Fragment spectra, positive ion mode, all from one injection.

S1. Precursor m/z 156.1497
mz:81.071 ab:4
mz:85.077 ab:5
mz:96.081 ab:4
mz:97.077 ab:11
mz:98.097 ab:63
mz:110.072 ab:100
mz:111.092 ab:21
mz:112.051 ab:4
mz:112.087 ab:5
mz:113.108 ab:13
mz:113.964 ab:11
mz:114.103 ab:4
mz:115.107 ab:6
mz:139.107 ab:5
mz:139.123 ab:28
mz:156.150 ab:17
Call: Likely formula C8H17N3 ([M+H]+, ion C8H18N3+). (p = 0.82). It comes off at 11.1 min.
Annotated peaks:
- 85.077: C4H9N2+
- 96.081: C6H10N+
- 97.077: C5H9N2+
- 98.097: C6H12N+
- 111.092: C6H11N2+
- 112.087: C5H10N3+
- 113.108: C6H13N2+
- 114.103: C5H12N3+
- 139.123: C8H15N2+
- 156.150: C8H18N3+ (precursor)

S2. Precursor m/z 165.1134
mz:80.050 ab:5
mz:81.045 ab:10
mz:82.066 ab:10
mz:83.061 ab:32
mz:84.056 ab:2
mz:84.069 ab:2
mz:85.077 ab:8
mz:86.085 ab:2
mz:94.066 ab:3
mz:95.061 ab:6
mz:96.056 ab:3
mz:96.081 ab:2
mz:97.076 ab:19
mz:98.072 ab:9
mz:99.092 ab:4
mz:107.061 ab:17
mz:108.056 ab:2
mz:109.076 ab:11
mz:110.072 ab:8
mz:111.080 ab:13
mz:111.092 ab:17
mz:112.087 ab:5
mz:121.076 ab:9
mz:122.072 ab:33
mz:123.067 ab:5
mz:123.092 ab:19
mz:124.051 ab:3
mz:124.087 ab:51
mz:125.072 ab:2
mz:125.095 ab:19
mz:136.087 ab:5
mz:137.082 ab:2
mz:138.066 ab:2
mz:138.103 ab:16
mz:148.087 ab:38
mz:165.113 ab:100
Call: The ion at 83.061 would be the monomer if this is a proton-bound dimer. Neutral losses: NH3 to 148.087, HCN to 138.103. Small ions: 123.092 C7H11N2+, 121.076 C7H9N2+, 112.087 C5H10N3+, 111.092 C6H11N2+, 110.072 C5H8N3+, 109.076 C6H9N2+, 107.061 C6H7N2+, 99.092 C5H11N2+, 98.072 C4H8N3+, 97.076 C5H9N2+, 96.056 C4H6N3+, 95.061 C5H7N2+, 94.066 C6H8N+, 85.077 C4H9N2+, 83.061 C4H7N2+, 82.066 C5H8N+, 81.045 C4H5N2+, 80.050 C5H6N+. Formula: undetermined. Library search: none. It comes off at 11.1 min.

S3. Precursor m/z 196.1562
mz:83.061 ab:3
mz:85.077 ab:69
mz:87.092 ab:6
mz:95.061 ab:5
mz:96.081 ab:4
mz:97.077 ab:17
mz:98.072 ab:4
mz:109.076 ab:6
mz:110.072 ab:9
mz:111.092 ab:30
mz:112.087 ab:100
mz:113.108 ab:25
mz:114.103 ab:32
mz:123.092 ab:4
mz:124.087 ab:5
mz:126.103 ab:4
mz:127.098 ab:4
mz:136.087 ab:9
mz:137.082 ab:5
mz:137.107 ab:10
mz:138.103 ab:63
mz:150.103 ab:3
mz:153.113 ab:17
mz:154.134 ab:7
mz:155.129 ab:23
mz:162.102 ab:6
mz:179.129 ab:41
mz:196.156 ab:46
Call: Best ion formula, uncertain: C9H18N5+. (p = 0.73). It comes off at 11.1 min.
Annotated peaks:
- 85.077: C4H9N2+
- 87.092: C4H11N2+
- 95.061: C5H7N2+
- 97.077: C5H9N2+
- 109.076: C6H9N2+
- 110.072: C5H8N3+
- 111.092: C6H11N2+
- 112.087: C5H10N3+
- 113.108: C6H13N2+
- 114.103: C5H12N3+
- 126.103: C6H12N3+
- 127.098: C5H11N4+
- 138.103: C7H12N3+
- 155.129: C7H15N4+
- 196.156: C9H18N5+ (precursor)

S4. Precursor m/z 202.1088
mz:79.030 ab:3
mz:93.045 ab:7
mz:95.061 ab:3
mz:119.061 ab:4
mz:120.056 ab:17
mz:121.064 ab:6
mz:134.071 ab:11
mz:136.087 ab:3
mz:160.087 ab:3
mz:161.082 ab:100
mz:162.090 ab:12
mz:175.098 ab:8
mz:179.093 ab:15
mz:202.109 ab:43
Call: Small ions: 120.056 C6H6N3+, 93.045 C5H5N2+. Candidate ion formulas, none certain: C9H16NO4+, score 0.35. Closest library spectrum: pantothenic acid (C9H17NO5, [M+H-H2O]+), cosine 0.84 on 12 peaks; too weak to name it. It comes off at 11.1 min.

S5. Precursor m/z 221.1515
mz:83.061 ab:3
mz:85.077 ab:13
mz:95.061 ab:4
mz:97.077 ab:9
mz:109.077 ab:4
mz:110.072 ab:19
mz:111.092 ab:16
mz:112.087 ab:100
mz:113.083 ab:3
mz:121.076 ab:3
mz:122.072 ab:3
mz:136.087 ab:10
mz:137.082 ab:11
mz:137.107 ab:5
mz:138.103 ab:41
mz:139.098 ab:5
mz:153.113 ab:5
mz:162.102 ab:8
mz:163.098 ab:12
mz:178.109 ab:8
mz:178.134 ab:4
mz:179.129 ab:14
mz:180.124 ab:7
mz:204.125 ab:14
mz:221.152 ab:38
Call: Likely formula C10H16N6 ([M+H]+, ion C10H17N6+). (p = 0.84). It comes off at 11.1 min.
Annotated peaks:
- 85.077: C4H9N2+
- 95.061: C5H7N2+
- 97.077: C5H9N2+
- 109.077: C6H9N2+
- 110.072: C5H8N3+
- 111.092: C6H11N2+
- 112.087: C5H10N3+
- 137.082: C6H9N4+
- 138.103: C7H12N3+
- 139.098: C6H11N4+
- 153.113: C7H13N4+
- 204.125: C10H14N5+
- 221.152: C10H17N6+ (precursor)

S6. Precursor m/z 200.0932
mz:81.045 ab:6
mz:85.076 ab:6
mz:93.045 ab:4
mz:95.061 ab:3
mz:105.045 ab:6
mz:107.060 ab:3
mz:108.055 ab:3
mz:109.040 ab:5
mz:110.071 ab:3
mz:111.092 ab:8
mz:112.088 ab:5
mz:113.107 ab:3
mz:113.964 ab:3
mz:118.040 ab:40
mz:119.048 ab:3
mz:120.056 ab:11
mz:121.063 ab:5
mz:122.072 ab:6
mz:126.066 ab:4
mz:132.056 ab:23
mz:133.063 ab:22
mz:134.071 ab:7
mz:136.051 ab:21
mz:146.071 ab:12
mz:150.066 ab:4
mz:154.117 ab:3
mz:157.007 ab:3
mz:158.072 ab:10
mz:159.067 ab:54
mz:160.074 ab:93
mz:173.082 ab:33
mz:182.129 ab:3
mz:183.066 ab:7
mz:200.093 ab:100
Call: Neutral losses: HCN to 173.082. Small ions: 120.056 C6H6N3+, 118.040 C6H4N3+, 111.092 C6H11N2+, 105.045 C6H5N2+. Formula: undetermined. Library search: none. It comes off at 11.1 min.

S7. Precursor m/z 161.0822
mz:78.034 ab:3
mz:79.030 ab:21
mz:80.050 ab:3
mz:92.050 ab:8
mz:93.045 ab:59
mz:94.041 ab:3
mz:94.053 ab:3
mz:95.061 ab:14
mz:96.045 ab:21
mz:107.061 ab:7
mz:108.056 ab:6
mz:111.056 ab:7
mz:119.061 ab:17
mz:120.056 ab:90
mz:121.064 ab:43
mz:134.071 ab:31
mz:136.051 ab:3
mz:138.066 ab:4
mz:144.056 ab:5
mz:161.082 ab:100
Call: Small ions: 120.056 C6H6N3+, 119.061 C7H7N2+, 108.056 C5H6N3+, 107.061 C6H7N2+, 96.045 C5H6NO+, 95.061 C5H7N2+, 93.045 C5H5N2+, 92.050 C6H6N+, 79.030 C4H3N2+. Formula: undetermined. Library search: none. It comes off at 11.1 min.

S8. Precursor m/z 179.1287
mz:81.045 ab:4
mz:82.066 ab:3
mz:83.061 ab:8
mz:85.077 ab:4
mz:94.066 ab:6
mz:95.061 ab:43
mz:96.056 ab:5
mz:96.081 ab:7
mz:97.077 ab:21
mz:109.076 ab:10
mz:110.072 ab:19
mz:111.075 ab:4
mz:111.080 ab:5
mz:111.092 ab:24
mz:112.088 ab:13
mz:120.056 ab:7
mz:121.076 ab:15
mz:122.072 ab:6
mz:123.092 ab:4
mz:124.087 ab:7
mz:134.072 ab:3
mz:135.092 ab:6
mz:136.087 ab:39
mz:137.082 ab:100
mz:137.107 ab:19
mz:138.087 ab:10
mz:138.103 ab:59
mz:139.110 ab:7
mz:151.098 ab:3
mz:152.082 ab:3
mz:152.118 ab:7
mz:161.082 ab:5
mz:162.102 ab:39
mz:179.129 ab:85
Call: Neutral losses: NH3 to 162.102, C3H6 to 137.082. Small ions: 135.092 C8H11N2+, 121.076 C7H9N2+, 120.056 C6H6N3+, 112.088 C5H10N3+, 111.092 C6H11N2+, 110.072 C5H8N3+, 109.076 C6H9N2+, 97.077 C5H9N2+, 96.081 C6H10N+, 96.056 C4H6N3+, 95.061 C5H7N2+, 94.066 C6H8N+, 83.061 C4H7N2+. Possible markers: 110.072 (histidine immonium). Formula: undetermined. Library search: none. It comes off at 11.1 min.

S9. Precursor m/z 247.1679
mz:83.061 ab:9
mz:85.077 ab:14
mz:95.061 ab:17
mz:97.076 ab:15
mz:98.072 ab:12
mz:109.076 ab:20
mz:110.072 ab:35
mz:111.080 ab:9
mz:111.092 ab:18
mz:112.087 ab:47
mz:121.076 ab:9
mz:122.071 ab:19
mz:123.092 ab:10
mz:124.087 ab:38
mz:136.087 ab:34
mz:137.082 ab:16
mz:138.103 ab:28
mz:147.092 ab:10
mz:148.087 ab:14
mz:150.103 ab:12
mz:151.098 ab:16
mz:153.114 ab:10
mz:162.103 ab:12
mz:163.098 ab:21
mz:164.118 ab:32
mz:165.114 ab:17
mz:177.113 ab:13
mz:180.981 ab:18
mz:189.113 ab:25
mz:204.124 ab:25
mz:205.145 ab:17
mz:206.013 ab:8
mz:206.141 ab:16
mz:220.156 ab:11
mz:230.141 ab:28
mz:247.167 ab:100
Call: Best ion formula, uncertain: C12H19N6+. (p = 0.78). It comes off at 11.1 min.
Annotated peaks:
- 83.061: C4H7N2+
- 85.077: C4H9N2+
- 95.061: C5H7N2+
- 97.076: C5H9N2+
- 98.072: C4H8N3+
- 109.076: C6H9N2+
- 110.072: C5H8N3+
- 111.092: C6H11N2+
- 112.087: C5H10N3+
- 121.076: C7H9N2+
- 123.092: C7H11N2+
- 137.082: C6H9N4+
- 138.103: C7H12N3+
- 147.092: C9H11N2+
- 148.087: C8H10N3+
- 150.103: C8H12N3+
- 151.098: C7H11N4+
- 153.114: C7H13N4+
- 162.103: C9H12N3+
- 163.098: C8H11N4+
- 164.118: C9H14N3+
- 165.114: C8H13N4+
- 205.145: C11H17N4+
- 206.141: C10H16N5+
- 220.156: C11H18N5+
- 230.141: C12H16N5+
- 247.167: C12H19N6+ (precursor)

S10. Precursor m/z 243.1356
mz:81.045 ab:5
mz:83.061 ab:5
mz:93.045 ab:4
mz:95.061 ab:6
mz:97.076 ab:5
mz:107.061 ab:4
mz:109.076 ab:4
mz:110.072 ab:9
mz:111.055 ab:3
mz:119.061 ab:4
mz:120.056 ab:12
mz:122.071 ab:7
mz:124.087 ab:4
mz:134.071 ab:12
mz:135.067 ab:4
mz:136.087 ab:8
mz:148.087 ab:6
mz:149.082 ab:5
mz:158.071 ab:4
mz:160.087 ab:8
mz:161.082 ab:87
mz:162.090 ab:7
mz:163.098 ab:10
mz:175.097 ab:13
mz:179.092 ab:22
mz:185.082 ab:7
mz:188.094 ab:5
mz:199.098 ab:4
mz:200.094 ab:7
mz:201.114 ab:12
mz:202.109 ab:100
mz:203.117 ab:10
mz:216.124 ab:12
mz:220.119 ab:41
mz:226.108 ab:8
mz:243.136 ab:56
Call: Best ion formula, uncertain: C12H15N6+. This ion alone may not settle the call. It comes off at 11.1 min.

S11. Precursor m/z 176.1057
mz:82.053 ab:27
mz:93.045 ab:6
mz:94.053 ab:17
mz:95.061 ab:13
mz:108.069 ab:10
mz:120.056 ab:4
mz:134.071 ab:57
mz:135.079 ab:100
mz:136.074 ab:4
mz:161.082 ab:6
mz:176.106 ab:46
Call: Small ions: 161.082 C7H13O4+. Formula: undetermined. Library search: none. It comes off at 11.1 min.

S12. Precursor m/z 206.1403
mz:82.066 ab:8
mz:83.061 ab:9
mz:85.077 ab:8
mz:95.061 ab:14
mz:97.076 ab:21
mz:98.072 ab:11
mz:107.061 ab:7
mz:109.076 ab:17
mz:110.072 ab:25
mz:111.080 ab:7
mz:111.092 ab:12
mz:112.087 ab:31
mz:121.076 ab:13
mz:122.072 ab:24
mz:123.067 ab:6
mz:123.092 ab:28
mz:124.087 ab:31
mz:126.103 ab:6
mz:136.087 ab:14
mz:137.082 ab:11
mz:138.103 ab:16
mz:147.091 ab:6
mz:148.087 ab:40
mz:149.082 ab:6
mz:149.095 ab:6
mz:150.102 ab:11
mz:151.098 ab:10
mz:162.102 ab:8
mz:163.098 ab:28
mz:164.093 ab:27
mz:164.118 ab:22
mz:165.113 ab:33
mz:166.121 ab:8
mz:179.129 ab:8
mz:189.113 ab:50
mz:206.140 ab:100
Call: The ion is C10H16N5+. (p = 0.97). It comes off at 11.1 min.
Annotated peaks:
- 82.066: C5H8N+
- 83.061: C4H7N2+
- 85.077: C4H9N2+
- 95.061: C5H7N2+
- 97.076: C5H9N2+
- 98.072: C4H8N3+
- 107.061: C6H7N2+
- 109.076: C6H9N2+
- 110.072: C5H8N3+
- 111.092: C6H11N2+
- 112.087: C5H10N3+
- 121.076: C7H9N2+
- 123.067: C5H7N4+
- 123.092: C7H11N2+
- 126.103: C6H12N3+
- 137.082: C6H9N4+
- 138.103: C7H12N3+
- 148.087: C8H10N3+
- 149.095: C8H11N3+•
- 151.098: C7H11N4+
- 164.093: C7H10N5+
- 206.140: C10H16N5+ (precursor)

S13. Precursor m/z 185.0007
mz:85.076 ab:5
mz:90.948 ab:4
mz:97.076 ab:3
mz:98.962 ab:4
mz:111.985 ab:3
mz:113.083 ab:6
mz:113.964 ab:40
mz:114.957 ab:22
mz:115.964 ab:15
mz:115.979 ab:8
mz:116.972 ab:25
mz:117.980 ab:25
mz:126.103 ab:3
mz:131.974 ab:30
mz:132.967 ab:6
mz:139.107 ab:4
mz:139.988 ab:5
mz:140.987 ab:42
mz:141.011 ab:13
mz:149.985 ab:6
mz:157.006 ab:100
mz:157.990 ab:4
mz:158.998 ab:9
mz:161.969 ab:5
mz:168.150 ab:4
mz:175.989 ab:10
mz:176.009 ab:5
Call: Likely inorganic or metal-containing ion. (p = 0.80). It comes off at 11.1 min.

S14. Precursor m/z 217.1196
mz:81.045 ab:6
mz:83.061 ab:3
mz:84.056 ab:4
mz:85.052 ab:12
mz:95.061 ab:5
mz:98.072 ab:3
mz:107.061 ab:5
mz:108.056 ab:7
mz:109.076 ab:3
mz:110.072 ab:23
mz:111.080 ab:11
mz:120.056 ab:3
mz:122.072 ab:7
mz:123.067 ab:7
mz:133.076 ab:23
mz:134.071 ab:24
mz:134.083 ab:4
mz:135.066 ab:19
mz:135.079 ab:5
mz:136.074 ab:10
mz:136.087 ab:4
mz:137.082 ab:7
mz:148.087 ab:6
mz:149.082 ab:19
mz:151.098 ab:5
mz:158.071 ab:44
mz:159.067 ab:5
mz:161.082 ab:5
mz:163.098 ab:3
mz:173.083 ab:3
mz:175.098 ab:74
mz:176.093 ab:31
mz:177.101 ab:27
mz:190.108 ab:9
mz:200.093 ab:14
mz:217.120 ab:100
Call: Neutral losses: NH3 to 200.093, HCN to 190.108. Small ions: 161.082 C7H13O4+, 123.067 C5H7N4+, 110.072 C5H8N3+, 108.056 C5H6N3+, 95.061 C5H7N2+, 84.056 C3H6N3+, 81.045 C4H5N2+. Possible markers: 110.072 (histidine immonium). Formula: undetermined. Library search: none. It comes off at 11.1 min.

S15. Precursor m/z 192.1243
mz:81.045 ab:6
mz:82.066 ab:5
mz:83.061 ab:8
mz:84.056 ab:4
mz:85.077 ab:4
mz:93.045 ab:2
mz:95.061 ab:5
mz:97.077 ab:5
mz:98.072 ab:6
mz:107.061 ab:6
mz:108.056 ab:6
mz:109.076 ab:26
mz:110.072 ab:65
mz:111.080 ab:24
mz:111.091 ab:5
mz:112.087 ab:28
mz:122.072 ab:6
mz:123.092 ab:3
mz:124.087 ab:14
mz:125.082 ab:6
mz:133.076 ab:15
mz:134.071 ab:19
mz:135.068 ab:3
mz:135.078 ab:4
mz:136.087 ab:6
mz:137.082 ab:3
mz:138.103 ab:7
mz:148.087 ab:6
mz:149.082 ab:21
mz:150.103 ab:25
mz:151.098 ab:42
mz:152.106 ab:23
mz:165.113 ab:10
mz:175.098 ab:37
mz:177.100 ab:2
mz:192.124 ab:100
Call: Neutral losses: NH3 to 175.098, HCN to 165.113. Small ions: 165.113 C7H17O4+, 137.082 C5H13O4+, 125.082 C5H9N4+, 112.087 C5H10N3+, 110.072 C5H8N3+, 109.076 C6H9N2+, 108.056 C5H6N3+, 107.061 C6H7N2+, 98.072 C4H8N3+, 97.077 C5H9N2+, 95.061 C5H7N2+, 85.077 C4H9N2+, 84.056 C3H6N3+, 83.061 C4H7N2+, 81.045 C4H5N2+. Possible markers: 110.072 (histidine immonium). Formula: undetermined. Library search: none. It comes off at 11.1 min.

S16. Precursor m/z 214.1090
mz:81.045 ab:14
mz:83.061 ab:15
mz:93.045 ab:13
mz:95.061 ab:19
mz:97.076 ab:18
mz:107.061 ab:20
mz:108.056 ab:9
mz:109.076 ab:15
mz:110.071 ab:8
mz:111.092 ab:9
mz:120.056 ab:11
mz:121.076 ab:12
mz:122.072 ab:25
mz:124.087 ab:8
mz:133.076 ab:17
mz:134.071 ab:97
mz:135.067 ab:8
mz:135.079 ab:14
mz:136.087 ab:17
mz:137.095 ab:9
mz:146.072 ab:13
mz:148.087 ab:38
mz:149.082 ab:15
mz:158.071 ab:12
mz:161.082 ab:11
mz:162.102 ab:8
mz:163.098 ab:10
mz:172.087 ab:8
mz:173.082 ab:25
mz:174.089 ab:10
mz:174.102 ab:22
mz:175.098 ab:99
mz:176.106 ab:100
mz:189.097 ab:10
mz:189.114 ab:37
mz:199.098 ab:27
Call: Likely formula C11H11N5 ([M+H]+, ion C11H12N5+). This scan alone may not settle the call. (p = 0.76). It comes off at 11.1 min.
Annotated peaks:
- 81.045: C4H5N2+
- 83.061: C4H7N2+
- 93.045: C5H5N2+
- 95.061: C5H7N2+
- 97.076: C5H9N2+
- 107.061: C6H7N2+
- 108.056: C5H6N3+
- 109.076: C6H9N2+
- 110.071: C5H8N3+
- 120.056: C6H6N3+
- 121.076: C7H9N2+
- 133.076: C8H9N2+
- 135.067: C6H7N4+
- 135.079: C7H9N3+•
- 146.072: C8H8N3+
- 149.082: C7H9N4+
- 161.082: C8H9N4+
- 175.098: C9H11N4+

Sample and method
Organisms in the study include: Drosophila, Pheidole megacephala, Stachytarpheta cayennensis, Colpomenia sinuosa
Instrument: Q Exactive
Preparation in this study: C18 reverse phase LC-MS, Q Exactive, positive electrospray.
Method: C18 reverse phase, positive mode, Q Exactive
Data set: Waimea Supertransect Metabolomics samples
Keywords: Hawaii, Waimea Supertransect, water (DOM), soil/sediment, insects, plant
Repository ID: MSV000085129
